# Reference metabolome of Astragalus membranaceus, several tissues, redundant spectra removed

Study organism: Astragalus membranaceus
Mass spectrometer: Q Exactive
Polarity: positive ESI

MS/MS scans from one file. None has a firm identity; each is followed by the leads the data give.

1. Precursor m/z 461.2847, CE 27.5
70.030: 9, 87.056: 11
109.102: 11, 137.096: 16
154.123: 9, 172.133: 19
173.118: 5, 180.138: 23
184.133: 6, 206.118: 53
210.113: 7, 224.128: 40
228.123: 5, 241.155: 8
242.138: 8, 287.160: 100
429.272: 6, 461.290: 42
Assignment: Low-mass fragments fit 154.123 C9H16NO+, 137.096 C9H13O+, 109.102 C8H13+, 87.056 C3H7N2O+. Formula candidates: C22H41N2O8+ 0.12.

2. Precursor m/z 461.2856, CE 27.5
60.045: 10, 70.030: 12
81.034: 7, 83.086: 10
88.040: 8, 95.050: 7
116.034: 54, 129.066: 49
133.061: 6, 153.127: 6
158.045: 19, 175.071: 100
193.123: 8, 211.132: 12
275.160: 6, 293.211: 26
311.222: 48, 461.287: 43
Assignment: Best ion formula, uncertain: C22H41N2O8+.
Fragment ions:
  461.287 precursor
  311.222 C18H31O4+
  293.211 C18H29O3+
  275.160 C12H23N2O5+
  211.132 C12H19O3+
  193.123 C12H17O2+
  175.071 C6H11N2O4+
  158.045 C6H8NO4+
  153.127 C10H17O+
  133.061 C4H9N2O3+
  129.066 C5H9N2O2+
  116.034 C4H6NO3+
  95.050 C6H7O+
  88.040 C3H6NO2+
  83.086 C6H11+
  81.034 C5H5O+
  70.030 C3H4NO+
  60.045 C2H6NO+

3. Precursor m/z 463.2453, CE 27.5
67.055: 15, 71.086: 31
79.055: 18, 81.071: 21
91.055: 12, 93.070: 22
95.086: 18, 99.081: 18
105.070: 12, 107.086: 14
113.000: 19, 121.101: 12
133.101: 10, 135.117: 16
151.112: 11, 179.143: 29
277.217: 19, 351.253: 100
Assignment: Low-mass fragments fit 135.117 C10H15+, 133.101 C10H13+, 121.101 C9H13+, 107.086 C8H11+, 105.070 C8H9+, 99.081 C6H11O+, 95.086 C7H11+, 93.070 C7H9+, 91.055 C7H7+, 81.071 C6H9+.

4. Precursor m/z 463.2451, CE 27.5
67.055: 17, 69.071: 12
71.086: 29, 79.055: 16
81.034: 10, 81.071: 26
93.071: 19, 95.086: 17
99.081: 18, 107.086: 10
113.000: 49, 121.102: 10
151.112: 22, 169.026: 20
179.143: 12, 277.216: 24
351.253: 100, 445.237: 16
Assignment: Precursor loses H2O to 445.237. Formula candidates: C22H40O8P+ 0.82; C27H36NaO5+ 0.15. The first would be C22H39O8P as [M+H]+. Assuming C22H40O8P+: fragments: 445.237 C22H38O7P+, 351.253 C21H35O4+, 277.216 C18H29O2+, 179.143 C12H19O+, 169.026 C4H10O5P+, 151.112 C10H15O+, 121.102 C9H13+, 113.000 CH6O4P+, 107.086 C8H11+, 99.081 C6H11O+, 95.086 C7H11+, 93.071 C7H9+, 81.071 C6H9+, 81.034 C5H5O+, 79.055 C6H7+, 71.086 C5H11+, 69.071 C5H9+, 67.055 C5H7+.

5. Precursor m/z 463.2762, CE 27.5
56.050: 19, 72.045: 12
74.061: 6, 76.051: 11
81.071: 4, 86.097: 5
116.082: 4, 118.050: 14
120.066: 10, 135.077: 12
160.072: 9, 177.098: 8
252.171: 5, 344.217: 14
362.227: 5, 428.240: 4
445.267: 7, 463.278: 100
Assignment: Likely formula C20H38N4O8 ([M+H]+, ion C20H39N4O8+).
Fragment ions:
  463.278 precursor
  445.267 C20H37N4O7+ (loss of H2O)
  428.240 C20H34N3O7+ (loss of H2O + NH3)
  344.217 C16H30N3O5+
  252.171 C13H22N3O2+
  177.098 C5H13N4O3+
  160.072 C5H10N3O3+
  135.077 C4H11N2O3+
  120.066 C4H10NO3+
  118.050 C4H8NO3+
  116.082 C4H10N3O+
  86.097 C5H12N+
  81.071 C6H9+
  74.061 C3H8NO+
  72.045 C3H6NO+
  56.050 C3H6N+

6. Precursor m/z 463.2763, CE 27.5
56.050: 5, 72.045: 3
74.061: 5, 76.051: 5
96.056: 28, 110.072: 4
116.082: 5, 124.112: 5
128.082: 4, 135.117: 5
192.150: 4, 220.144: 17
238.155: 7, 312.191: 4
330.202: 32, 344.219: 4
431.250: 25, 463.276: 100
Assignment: Precursor loses CH4O to 431.250. Low-mass fragments fit 135.117 C10H15+, 128.082 C5H10N3O+, 124.112 C8H14N+, 116.082 C4H10N3O+, 110.072 C5H8N3+, 96.056 C4H6N3+, 74.061 C3H8NO+. Formula candidates: C20H39N4O8+ 0.48.

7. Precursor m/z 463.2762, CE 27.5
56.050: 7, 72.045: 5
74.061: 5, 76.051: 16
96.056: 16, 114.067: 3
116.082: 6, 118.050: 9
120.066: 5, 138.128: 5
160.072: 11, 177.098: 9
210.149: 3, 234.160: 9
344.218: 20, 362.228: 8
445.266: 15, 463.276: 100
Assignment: Likely formula C20H38N4O8 ([M+H]+, ion C20H39N4O8+).
Fragment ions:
  463.276 precursor
  445.266 C20H37N4O7+ (loss of H2O)
  362.228 C16H32N3O6+
  344.218 C16H30N3O5+
  234.160 C13H20N3O+
  210.149 C12H20NO2+
  177.098 C5H13N4O3+
  160.072 C5H10N3O3+
  138.128 C9H16N+
  120.066 C4H10NO3+
  118.050 C4H8NO3+
  116.082 C4H10N3O+
  114.067 C4H8N3O+
  96.056 C4H6N3+
  74.061 C3H8NO+
  72.045 C3H6NO+
  56.050 C3H6N+

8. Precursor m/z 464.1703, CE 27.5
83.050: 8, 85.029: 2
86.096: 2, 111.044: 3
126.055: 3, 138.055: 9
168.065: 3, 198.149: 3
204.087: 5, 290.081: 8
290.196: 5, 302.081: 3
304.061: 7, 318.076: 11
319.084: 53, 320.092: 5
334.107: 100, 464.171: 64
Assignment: Formula candidates: C26H26NO7+ 0.88. The first would be C26H25NO7 as [M+H]+. Assuming C26H26NO7+: peaks explained: 334.107 C20H16NO4+, 320.092 C19H14NO4+, 318.076 C19H12NO4+, 304.061 C18H10NO4+, 290.081 C18H12NO3+, 204.087 C8H14NO5+, 138.055 C7H8NO2+, 83.050 C5H7O+.

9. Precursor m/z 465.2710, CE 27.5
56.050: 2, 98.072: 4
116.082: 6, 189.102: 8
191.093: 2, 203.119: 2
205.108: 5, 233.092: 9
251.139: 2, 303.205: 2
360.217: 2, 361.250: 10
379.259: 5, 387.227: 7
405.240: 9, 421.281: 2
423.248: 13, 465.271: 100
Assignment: Precursor loses CO2 to 421.281. Low-mass fragments fit 116.082 C4H10N3O+.

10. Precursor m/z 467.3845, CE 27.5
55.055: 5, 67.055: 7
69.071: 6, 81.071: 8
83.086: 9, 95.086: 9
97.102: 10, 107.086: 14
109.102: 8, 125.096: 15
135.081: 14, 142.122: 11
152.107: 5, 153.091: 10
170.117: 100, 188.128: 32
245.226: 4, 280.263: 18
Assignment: Best ion formula, uncertain: C27H51N2O4+.
Fragment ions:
  280.263 C18H34NO+
  245.226 C18H29+
  188.128 C9H18NO3+
  170.117 C9H16NO2+
  153.091 C9H13O2+
  152.107 C9H14NO+
  142.122 C8H16NO+
  135.081 C9H11O+
  125.096 C8H13O+
  109.102 C8H13+
  107.086 C8H11+
  97.102 C7H13+
  95.086 C7H11+
  83.086 C6H11+
  81.071 C6H9+
  69.071 C5H9+
  67.055 C5H7+
  55.055 C4H7+

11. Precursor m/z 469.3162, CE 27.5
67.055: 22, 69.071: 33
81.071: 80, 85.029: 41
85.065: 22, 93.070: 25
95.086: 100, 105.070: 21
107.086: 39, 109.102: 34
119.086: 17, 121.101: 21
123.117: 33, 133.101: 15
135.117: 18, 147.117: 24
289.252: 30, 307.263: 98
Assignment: Likely formula C26H44O7 ([M+H]+, ion C26H45O7+).
Fragment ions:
  307.263 C20H35O2+
  289.252 C20H33O+
  147.117 C11H15+
  135.117 C10H15+
  133.101 C10H13+
  123.117 C9H15+
  121.101 C9H13+
  119.086 C9H11+
  109.102 C8H13+
  107.086 C8H11+
  105.070 C8H9+
  95.086 C7H11+
  93.070 C7H9+
  85.065 C5H9O+
  85.029 C4H5O2+
  81.071 C6H9+
  69.071 C5H9+
  67.055 C5H7+

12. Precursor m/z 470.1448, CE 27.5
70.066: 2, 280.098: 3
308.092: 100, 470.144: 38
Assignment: Precursor loses C6H10O5 to 308.092. Formula candidates: C24H24NO9+ 0.80.

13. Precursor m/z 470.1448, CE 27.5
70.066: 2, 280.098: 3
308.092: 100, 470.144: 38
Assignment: Precursor loses C6H10O5 to 308.092. Formula candidates: C24H24NO9+ 0.80.

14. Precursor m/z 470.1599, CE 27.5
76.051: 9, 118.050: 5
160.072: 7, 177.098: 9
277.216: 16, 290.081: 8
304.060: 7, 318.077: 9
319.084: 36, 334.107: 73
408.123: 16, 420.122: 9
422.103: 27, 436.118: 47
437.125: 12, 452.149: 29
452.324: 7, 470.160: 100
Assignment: Best ion formula, uncertain: C28H24NO6+.
Fragment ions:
  470.160 precursor
  452.149 C28H22NO5+ (loss of H2O)
  437.125 C27H19NO5+•
  436.118 C27H18NO5+ (loss of CH6O)
  422.103 C26H16NO5+ (loss of C2H8O)
  420.122 C27H18NO4+ (loss of CH6O2)
  408.123 C26H18NO4+ (loss of C2H6O2)
  334.107 C20H16NO4+
  319.084 C19H13NO4+•
  318.077 C19H12NO4+
  290.081 C18H12NO3+
  118.050 C4H8NO3+

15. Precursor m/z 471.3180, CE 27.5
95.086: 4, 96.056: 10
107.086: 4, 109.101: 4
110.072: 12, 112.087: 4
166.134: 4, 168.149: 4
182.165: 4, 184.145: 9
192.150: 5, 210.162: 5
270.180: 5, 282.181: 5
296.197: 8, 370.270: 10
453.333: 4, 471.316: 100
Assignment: Low-mass fragments fit 168.149 C9H18N3+, 166.134 C9H16N3+, 112.087 C5H10N3+, 110.072 C5H8N3+, 109.101 C8H13+, 107.086 C8H11+, 96.056 C4H6N3+, 95.086 C7H11+. Often a marker: 110.072 (histidine immonium); isomers are possible. Formula candidates: C23H43N4O6+ 0.14.
